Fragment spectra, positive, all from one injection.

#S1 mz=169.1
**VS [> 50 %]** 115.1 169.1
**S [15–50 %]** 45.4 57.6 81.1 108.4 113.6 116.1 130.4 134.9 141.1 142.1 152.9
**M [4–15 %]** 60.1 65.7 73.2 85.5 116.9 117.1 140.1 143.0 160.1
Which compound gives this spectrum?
Best ion formula, uncertain: C11H9N2+. This spectrum alone may not be enough to confirm it. Elutes at 4.0 min.

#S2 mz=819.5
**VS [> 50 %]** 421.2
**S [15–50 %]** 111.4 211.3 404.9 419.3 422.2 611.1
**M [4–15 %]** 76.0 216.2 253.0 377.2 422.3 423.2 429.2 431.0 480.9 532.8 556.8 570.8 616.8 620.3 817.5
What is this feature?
Tentatively Tri(butoxyethyl)phosphate, CCCCOCCOP(=O)(OCCOCCCC)OCCOCCCC or a related isomer (C18H39O7P, [2M+Na]+). Another ion of the same compound would help confirm this. Confidence 0.65. Elutes at 7.0 min.

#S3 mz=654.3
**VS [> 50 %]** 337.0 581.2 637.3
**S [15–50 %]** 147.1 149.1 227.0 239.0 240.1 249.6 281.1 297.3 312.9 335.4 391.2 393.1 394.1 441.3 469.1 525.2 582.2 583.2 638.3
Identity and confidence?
Best ion formula, uncertain: C33H54NO8P2+. This spectrum alone may not be enough to confirm it. Confidence 0.60. Elutes at 8.0 min.
Ranked candidates for C33H50O8P2 [M+NH4]+: CC(C)(C)c1ccc(OP2(=O)OCC3(CO2)COP(=O)(Oc2ccc(C(C)(C)C)cc2C(C)(C)C)OC3)c(C(C)(C)C)c1 (30%); none of these (70%)

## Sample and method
Species named by the depositors: Actinomyces
Acquired on: maXis
Study: ICBG Stuffs Upload
MassIVE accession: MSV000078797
